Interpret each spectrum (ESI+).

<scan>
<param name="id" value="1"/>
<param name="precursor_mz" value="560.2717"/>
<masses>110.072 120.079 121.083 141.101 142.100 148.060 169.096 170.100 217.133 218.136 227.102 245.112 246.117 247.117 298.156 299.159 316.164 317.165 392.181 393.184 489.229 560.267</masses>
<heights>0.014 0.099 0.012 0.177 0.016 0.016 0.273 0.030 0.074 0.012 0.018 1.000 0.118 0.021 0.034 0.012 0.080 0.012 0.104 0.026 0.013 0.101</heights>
<label>"" "C8H10N+" "" "C7H13N2O+" "" "" "C8H13N2O2+" "" "C13H17N2O+" "" "" "C10H17N2O5+" "" "" "" "" "C17H22N3O3+" "" "" "" "" "precursor"</label>
</scan>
Likely CC(N)C(=O)N1CCCC1C(=O)NC(Cc1ccccc1)C(=O)N1CCCC1C(=O)NC(CCC(=O)O)C(=O)O or a close isomer (C27H37N5O8, [M+H]+). Class: Polypeptides. RT 3.3 min.
Candidates for C27H37N5O8 [M+H]+, with the chance of each: 0.78 CC(N)C(=O)N1CCCC1C(=O)NC(Cc1ccccc1)C(=O)N1CCCC1C(=O)NC(CCC(=O)O)C(=O)O; 0.22 none of these

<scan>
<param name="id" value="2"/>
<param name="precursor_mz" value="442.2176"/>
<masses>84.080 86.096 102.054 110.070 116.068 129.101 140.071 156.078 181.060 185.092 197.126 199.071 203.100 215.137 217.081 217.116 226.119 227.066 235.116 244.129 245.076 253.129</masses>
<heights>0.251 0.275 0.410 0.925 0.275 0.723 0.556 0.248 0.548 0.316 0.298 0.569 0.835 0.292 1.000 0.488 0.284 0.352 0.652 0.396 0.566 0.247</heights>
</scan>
By mass alone: 140.071 C7H10NO2+, 102.054 C4H8NO2+, 86.096 C5H12N+, 84.080 C5H10N+. Tentative formulas, best first: C20H32N3O8+ (96% of fragment height). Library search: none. RT 3.3 min.

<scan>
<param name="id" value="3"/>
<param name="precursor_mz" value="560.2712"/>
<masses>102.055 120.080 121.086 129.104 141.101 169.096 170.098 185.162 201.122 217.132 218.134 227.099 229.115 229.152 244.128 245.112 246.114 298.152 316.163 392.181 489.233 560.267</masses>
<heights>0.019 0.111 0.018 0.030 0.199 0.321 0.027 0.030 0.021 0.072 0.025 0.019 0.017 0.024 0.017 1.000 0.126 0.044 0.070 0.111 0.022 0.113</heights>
<label>"" "C8H10N+" "" "" "C7H13N2O+" "C8H13N2O2+" "" "" "" "C13H17N2O+" "" "" "" "" "" "C10H17N2O5+" "" "C17H20N3O2+" "C17H22N3O3+" "" "" "precursor"</label>
</scan>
Likely CC(N)C(=O)N1CCCC1C(=O)NC(Cc1ccccc1)C(=O)N1CCCC1C(=O)NC(CCC(=O)O)C(=O)O or a close isomer (C27H37N5O8, [M+H]+). Class: Polypeptides. RT 3.4 min.
Candidates for C27H37N5O8 [M+H]+, with the chance of each: 0.77 CC(N)C(=O)N1CCCC1C(=O)NC(Cc1ccccc1)C(=O)N1CCCC1C(=O)NC(CCC(=O)O)C(=O)O; 0.23 none of these

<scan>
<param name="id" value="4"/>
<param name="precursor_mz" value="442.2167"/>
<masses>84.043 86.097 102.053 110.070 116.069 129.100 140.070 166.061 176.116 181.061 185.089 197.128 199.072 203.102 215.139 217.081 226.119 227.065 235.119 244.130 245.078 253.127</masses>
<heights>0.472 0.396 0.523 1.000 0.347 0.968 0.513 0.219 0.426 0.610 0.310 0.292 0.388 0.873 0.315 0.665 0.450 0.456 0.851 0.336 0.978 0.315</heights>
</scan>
By mass alone: 116.069 C5H10NO2+, 102.053 C4H8NO2+, 86.097 C5H12N+. Tentative formulas, best first: C20H32N3O8+ (93% of fragment height). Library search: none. RT 3.3 min.

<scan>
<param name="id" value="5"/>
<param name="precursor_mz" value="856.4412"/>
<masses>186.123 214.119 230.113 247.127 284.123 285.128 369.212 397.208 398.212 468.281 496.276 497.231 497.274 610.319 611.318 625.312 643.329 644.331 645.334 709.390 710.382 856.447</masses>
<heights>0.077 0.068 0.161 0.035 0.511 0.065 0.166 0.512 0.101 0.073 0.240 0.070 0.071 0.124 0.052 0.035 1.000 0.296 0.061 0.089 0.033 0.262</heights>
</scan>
Ion C37H62N9O14+, likely [M+H]+ of C37H61N9O14; structure open. Class: Carboxylic acids and derivatives. RT 3.5 min.
Candidates for C37H61N9O14 [M+H]+, with the chance of each: 0.07 CCC(C)C(NC(=O)C(CCC(=O)O)NC(=O)CNC(=O)C1CCCN1C(=O)C(NC(=O)C(N)CC(N)=O)C(C)C)C(=O)NC(C(=O)NC(CCC(=O)O)C(=O)O)C(C)C (in silico); 0.04 CC(C)CC(NC(=O)C(CCC(=O)O)NC(=O)CNC(=O)C1CCCN1C(=O)C(NC(=O)C(N)CC(N)=O)C(C)C)C(=O)NC(C(=O)NC(CCC(=O)O)C(=O)O)C(C)C (in silico); 0.89 none of these

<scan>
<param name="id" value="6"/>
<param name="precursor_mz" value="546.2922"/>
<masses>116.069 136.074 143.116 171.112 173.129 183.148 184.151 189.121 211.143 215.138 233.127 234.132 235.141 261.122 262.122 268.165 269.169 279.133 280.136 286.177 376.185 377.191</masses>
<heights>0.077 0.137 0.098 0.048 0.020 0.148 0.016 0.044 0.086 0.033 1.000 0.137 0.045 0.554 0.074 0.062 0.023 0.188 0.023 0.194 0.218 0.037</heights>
<label>"C5H10NO2+" "C8H10NO+" "C7H15N2O+" "C8H15N2O2+" "" "C10H19N2O+" "" "C8H17N2O3+" "C11H19N2O2+" "" "C13H17N2O2+" "" "C13H19N2O2+" "C14H17N2O3+" "C18H16NO+" "" "" "" "" "C18H24NO2+" "" ""</label>
</scan>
[M+H]+ of C27H39N5O7; a weak lead is CC(N)C(=O)NC(C(=O)N1CCCC1C(=O)NC(Cc1ccc(O)cc1)C(=O)N1CCCC1C(=O)O)C(C)C or something close to it. Class: Polypeptides. RT 3.4 min.
Candidates for C27H39N5O7 [M+H]+, with the chance of each: 0.62 CC(N)C(=O)NC(C(=O)N1CCCC1C(=O)NC(Cc1ccc(O)cc1)C(=O)N1CCCC1C(=O)O)C(C)C; 0.38 none of these

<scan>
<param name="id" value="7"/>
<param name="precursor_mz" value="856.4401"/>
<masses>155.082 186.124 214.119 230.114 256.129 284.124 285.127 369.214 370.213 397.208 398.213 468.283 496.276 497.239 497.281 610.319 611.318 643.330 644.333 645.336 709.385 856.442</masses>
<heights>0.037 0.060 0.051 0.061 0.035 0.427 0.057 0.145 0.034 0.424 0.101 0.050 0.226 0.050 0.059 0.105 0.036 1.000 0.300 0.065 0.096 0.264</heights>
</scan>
Ion C37H62N9O14+, likely [M+H]+ of C37H61N9O14; structure open. Class: Carboxylic acids and derivatives. RT 3.5 min.
Candidates for C37H61N9O14 [M+H]+, with the chance of each: 0.07 CCC(C)C(NC(=O)C(CCC(=O)O)NC(=O)CNC(=O)C1CCCN1C(=O)C(NC(=O)C(N)CC(N)=O)C(C)C)C(=O)NC(C(=O)NC(CCC(=O)O)C(=O)O)C(C)C (in silico); 0.04 CC(C)CC(NC(=O)C(CCC(=O)O)NC(=O)CNC(=O)C1CCCN1C(=O)C(NC(=O)C(N)CC(N)=O)C(C)C)C(=O)NC(C(=O)NC(CCC(=O)O)C(=O)O)C(C)C (in silico); 0.89 none of these

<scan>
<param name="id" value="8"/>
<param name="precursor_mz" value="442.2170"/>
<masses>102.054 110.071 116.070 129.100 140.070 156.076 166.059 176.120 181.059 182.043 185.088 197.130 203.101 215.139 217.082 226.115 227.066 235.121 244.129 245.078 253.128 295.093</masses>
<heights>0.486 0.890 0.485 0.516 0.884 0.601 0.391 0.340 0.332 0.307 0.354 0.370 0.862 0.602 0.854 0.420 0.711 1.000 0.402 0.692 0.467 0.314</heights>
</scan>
By mass alone: 116.070 C5H10NO2+, 102.054 C4H8NO2+. No formula scored well. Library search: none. RT 3.2 min.

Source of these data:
Organism: Staphylococcus aureus
Mass spectrometer: impact
Sample: method: positive polarity, MS2; strain: D592; time: 4.00 h; medium: RPMI + 10% LB
Study: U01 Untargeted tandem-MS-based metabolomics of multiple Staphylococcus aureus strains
